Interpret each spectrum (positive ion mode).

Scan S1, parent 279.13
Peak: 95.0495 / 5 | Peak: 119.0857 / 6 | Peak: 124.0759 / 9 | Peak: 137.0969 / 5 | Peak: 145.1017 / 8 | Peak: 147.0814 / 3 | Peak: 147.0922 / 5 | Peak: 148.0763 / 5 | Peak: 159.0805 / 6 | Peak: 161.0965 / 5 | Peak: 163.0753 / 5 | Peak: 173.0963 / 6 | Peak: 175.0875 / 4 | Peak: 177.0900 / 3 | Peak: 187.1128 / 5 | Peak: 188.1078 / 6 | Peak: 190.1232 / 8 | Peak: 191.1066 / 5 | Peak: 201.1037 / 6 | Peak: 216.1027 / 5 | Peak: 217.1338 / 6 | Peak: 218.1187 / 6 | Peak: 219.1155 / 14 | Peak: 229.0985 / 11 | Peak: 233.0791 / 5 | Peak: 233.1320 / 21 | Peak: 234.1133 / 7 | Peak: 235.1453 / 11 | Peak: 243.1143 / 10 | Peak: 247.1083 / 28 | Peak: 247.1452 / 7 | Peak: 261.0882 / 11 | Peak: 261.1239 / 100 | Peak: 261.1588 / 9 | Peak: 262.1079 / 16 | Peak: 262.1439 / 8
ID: Low-mass fragments fit 119.0857 C9H11+. No confident formula. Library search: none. Eluted at 2.9 min.

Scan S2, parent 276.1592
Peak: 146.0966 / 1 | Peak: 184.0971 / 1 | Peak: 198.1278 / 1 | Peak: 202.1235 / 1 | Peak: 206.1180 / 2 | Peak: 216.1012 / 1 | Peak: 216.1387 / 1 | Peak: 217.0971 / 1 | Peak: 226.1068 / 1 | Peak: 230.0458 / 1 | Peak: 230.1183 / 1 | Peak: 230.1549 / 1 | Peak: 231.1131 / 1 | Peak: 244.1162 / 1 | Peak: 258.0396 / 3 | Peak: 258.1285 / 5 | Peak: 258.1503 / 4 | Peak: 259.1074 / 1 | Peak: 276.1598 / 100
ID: Reads as metal adduct ion. Eluted at 2.9 min.

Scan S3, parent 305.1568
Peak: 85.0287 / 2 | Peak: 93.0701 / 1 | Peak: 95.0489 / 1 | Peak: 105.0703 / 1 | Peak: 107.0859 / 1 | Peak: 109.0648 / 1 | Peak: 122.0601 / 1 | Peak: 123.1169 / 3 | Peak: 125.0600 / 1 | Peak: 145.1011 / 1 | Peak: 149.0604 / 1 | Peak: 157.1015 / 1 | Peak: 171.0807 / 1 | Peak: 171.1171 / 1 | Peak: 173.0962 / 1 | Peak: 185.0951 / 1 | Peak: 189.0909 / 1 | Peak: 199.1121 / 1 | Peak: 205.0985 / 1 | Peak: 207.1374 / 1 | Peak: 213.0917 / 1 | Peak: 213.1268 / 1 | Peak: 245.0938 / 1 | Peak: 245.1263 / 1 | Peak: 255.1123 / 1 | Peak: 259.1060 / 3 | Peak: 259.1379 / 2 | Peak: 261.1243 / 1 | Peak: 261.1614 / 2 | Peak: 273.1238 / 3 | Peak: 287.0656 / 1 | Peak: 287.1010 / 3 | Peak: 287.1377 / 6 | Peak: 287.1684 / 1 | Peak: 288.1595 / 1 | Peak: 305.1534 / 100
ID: Low-mass fragments fit 171.1171 C13H15+, 123.1169 C9H15+, 107.0859 C8H11+, 105.0703 C8H9+, 93.0701 C7H9+, 85.0287 C4H5O2+. No confident formula. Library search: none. Eluted at 2.9 min.

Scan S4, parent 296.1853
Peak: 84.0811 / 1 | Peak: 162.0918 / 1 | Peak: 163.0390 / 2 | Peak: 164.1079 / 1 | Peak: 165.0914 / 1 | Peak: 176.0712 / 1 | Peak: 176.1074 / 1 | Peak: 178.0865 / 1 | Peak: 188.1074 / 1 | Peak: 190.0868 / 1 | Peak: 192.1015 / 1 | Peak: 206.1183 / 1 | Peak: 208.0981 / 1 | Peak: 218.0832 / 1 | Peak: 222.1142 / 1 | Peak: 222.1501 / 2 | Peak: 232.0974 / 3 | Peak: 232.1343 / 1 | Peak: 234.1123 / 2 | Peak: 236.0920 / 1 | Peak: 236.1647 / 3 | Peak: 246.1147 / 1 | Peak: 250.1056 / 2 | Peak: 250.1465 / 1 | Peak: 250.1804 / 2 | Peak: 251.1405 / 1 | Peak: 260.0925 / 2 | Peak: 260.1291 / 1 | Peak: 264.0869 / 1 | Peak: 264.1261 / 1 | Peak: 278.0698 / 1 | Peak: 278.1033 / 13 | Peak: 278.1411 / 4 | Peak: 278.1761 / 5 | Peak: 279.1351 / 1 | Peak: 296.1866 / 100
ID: Low-mass fragments fit 164.1079 C10H14NO+. No confident formula. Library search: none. Eluted at 2.9 min.

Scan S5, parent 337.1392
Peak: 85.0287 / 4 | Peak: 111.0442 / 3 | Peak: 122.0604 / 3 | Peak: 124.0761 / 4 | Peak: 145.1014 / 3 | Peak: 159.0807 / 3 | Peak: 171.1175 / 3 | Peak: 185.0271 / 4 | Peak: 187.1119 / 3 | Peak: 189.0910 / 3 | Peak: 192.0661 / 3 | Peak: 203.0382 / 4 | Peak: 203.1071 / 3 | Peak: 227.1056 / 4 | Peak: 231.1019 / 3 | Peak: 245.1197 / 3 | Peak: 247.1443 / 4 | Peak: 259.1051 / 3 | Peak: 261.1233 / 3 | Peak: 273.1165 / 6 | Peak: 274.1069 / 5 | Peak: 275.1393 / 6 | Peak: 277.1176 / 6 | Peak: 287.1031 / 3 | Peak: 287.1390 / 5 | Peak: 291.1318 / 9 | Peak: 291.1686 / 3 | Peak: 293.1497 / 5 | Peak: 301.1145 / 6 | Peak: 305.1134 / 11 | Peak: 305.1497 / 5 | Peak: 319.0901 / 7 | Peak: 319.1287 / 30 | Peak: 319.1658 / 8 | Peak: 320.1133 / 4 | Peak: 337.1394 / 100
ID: Low-mass fragments fit 171.1175 C13H15+, 124.0761 C7H10NO+, 122.0604 C7H8NO+, 85.0287 C4H5O2+. No confident formula. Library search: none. Eluted at 2.9 min.

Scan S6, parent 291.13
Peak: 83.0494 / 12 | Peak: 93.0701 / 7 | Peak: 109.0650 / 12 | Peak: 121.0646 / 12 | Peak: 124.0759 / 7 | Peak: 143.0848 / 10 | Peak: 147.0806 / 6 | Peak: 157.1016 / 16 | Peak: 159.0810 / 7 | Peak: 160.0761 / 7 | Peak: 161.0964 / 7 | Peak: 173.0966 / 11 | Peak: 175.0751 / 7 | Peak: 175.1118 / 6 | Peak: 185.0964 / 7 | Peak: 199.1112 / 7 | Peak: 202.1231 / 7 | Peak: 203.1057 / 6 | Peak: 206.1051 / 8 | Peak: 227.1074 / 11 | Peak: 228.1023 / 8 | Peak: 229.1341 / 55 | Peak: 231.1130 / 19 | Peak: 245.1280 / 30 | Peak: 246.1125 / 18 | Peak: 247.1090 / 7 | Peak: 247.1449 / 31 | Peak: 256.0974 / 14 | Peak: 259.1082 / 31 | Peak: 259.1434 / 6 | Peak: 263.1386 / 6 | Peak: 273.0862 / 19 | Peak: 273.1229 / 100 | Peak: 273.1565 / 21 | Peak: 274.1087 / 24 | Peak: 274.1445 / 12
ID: Low-mass fragments fit 93.0701 C7H9+. No confident formula. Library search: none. Eluted at 2.9 min.

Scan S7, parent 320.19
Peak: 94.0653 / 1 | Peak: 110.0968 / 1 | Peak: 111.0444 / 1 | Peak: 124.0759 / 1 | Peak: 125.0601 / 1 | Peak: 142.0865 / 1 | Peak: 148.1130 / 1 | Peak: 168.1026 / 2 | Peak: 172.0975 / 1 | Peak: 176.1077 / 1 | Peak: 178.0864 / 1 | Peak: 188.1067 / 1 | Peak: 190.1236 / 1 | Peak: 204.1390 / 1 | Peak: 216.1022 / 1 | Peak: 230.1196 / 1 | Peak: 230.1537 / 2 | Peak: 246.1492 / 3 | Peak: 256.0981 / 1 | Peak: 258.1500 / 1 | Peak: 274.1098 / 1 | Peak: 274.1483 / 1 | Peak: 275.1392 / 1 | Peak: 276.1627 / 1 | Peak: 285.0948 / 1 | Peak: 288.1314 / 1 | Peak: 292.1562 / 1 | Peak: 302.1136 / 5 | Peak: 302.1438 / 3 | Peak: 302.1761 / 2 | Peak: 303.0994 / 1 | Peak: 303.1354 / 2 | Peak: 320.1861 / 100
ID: Low-mass fragments fit 172.0975 C8H14NO3+, 148.1130 C10H14N+, 111.0444 C6H7O2+, 110.0968 C7H12N+, 94.0653 C6H8N+. No confident formula. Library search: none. Eluted at 3.0 min.

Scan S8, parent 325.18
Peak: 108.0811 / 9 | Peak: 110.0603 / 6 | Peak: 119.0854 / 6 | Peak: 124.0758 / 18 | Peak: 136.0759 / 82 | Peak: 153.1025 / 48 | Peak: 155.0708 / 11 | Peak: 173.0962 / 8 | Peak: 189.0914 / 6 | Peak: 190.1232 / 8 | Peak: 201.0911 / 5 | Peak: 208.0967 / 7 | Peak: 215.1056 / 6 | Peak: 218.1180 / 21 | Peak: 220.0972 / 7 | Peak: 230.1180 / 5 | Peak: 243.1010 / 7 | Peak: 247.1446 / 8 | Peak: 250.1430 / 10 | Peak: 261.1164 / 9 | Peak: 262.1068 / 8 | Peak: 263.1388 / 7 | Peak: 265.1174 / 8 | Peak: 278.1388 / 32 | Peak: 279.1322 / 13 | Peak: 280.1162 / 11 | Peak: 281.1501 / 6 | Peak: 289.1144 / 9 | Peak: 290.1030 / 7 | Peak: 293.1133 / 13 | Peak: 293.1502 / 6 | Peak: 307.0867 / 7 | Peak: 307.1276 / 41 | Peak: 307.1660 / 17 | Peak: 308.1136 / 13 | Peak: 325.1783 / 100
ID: Low-mass fragments fit 155.0708 C8H11O3+, 119.0854 C9H11+, 108.0811 C7H10N+. No confident formula. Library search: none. Eluted at 3.0 min.

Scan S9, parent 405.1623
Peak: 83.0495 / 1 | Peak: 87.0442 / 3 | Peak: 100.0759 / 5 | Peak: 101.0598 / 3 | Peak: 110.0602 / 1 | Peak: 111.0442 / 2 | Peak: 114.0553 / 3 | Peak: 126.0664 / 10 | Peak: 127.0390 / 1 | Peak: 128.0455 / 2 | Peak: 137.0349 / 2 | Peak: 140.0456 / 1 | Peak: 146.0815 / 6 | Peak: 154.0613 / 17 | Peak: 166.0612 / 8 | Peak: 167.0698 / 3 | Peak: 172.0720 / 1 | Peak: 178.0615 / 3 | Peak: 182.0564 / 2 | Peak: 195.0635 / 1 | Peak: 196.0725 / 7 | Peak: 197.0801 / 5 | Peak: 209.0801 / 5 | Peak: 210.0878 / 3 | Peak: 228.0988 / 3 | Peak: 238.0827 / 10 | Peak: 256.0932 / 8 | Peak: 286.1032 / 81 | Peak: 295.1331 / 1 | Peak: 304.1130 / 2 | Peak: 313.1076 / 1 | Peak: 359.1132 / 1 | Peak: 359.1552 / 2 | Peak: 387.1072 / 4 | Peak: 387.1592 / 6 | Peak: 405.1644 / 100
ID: Low-mass fragments fit 146.0815 C6H12NO3+. No confident formula. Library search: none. Eluted at 3.0 min.

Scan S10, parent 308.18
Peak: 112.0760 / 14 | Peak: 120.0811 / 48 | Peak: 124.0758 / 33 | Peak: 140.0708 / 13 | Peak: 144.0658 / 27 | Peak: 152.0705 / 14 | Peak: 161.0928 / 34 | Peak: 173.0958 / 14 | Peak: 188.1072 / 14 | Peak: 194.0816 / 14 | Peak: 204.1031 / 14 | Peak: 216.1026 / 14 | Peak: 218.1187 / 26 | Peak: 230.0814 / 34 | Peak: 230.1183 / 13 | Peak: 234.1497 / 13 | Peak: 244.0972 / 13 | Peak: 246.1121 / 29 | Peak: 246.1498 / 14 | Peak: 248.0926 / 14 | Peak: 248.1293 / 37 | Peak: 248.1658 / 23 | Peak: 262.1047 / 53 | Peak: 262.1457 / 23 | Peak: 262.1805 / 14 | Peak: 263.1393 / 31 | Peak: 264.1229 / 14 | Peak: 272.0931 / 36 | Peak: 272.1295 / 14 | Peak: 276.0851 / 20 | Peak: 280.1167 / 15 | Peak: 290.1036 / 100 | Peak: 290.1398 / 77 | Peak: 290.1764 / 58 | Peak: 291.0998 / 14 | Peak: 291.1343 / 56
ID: Low-mass fragments fit 144.0658 C6H10NO3+, 120.0811 C8H10N+. Often a marker: 120.0811 (phenylalanine immonium); isomers are possible. No confident formula. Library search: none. Eluted at 3.0 min.

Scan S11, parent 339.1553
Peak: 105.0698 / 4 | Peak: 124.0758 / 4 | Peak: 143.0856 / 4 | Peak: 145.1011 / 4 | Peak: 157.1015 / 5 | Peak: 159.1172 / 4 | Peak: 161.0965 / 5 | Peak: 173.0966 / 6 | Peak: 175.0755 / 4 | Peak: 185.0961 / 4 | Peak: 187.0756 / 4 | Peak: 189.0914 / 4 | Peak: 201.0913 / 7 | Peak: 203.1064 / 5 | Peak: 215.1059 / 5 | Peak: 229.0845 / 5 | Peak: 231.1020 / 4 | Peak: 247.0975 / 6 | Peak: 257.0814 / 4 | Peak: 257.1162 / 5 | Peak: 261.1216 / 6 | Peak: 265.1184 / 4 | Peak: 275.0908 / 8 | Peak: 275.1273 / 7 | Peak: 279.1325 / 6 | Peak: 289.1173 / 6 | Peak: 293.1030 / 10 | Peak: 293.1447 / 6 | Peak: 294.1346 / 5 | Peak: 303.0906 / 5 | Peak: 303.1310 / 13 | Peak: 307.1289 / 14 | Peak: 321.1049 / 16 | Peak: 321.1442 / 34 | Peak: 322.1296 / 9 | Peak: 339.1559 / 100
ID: Low-mass fragments fit 159.1172 C12H15+, 143.0856 C11H11+, 105.0698 C8H9+. No confident formula. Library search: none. Eluted at 3.0 min.

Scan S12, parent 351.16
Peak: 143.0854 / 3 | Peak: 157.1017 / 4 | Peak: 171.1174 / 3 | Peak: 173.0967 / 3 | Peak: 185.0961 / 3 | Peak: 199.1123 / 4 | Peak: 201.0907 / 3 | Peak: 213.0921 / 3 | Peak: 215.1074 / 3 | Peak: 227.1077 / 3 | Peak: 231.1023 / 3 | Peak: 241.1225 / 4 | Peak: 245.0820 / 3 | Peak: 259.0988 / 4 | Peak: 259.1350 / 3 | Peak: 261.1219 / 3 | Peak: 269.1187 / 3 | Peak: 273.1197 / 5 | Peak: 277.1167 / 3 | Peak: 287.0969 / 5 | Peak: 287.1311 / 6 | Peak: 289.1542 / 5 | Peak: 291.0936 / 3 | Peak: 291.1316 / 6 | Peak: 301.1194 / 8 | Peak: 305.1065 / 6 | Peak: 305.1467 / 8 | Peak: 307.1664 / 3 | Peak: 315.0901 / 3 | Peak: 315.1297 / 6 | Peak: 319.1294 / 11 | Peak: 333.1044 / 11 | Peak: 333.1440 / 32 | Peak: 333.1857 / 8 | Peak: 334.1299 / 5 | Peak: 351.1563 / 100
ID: Reads as calcium adduct ion (CaC16H27N2O4+). Eluted at 3.0 min.

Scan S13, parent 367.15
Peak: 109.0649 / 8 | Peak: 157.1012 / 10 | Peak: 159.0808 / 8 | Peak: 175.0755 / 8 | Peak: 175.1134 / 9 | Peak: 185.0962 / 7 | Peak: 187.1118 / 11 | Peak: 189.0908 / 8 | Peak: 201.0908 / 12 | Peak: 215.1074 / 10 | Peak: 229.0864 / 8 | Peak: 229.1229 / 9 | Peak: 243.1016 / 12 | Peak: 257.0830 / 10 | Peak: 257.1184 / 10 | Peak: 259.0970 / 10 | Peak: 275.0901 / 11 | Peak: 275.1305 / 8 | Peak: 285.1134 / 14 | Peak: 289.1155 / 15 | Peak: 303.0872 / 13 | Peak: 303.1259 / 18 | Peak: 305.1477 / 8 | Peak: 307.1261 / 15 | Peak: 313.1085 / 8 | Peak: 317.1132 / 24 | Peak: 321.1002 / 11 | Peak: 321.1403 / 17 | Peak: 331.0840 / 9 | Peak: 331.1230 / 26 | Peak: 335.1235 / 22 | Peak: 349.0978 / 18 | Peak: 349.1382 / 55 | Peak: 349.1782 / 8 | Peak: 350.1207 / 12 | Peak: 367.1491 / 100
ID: No confident formula. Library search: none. Eluted at 3.0 min.

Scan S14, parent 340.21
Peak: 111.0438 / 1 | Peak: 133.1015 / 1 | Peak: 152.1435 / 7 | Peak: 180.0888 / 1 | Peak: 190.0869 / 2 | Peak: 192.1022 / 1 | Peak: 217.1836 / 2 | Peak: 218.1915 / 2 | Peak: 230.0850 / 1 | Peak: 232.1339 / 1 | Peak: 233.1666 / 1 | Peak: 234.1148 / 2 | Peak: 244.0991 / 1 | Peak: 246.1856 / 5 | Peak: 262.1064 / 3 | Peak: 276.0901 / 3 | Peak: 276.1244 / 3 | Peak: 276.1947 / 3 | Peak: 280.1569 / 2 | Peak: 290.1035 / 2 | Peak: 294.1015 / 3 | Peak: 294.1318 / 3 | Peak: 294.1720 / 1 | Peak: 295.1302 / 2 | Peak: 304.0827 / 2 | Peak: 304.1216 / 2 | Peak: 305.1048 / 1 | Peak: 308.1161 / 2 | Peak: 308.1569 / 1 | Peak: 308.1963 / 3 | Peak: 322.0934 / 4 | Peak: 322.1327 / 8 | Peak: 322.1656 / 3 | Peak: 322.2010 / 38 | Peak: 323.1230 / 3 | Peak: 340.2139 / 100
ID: Low-mass fragments fit 152.1435 C10H18N+. No confident formula. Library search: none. Eluted at 3.1 min.

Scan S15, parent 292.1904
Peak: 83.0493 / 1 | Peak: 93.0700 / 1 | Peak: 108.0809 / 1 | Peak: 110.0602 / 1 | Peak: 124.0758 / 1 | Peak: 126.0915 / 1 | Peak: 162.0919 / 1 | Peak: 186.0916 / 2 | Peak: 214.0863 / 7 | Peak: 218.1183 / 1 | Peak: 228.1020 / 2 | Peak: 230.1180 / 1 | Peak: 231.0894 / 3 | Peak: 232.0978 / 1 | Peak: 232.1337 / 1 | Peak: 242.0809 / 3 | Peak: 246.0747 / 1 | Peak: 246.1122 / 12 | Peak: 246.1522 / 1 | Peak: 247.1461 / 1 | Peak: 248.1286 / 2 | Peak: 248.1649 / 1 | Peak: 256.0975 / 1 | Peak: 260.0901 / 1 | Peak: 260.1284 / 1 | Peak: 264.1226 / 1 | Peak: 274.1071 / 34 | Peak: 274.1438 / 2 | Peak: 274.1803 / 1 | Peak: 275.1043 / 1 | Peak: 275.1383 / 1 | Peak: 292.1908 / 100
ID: Reads as calcium adduct ion (CaC11H30N3O3+). Eluted at 3.1 min.

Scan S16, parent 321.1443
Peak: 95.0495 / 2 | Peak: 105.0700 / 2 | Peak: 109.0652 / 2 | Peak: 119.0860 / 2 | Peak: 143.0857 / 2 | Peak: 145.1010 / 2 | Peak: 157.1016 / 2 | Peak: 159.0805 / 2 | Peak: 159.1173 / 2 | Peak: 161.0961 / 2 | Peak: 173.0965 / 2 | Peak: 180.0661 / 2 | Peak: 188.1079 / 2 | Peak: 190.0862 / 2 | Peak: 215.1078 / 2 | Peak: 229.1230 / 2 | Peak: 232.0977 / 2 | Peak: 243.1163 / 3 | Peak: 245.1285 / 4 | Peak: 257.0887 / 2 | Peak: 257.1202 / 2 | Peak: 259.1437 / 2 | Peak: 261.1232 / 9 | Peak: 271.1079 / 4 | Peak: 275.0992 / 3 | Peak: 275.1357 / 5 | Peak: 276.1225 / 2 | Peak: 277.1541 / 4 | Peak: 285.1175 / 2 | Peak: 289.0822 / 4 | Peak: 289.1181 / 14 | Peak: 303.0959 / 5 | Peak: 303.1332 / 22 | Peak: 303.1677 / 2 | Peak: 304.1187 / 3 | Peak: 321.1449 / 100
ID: Low-mass fragments fit 159.1173 C12H15+, 143.0857 C11H11+, 119.0860 C9H11+, 109.0652 C7H9O+, 105.0700 C8H9+, 95.0495 C6H7O+. No confident formula. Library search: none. Eluted at 3.1 min.

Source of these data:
Source given for the study: environmental samples
MS platform: Q Exactive
Method: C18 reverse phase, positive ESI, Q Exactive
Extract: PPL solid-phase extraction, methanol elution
Latitude and longitude as deposited: 34.85 N, 121.45 W
Material: seawater dissolved organic matter
Study: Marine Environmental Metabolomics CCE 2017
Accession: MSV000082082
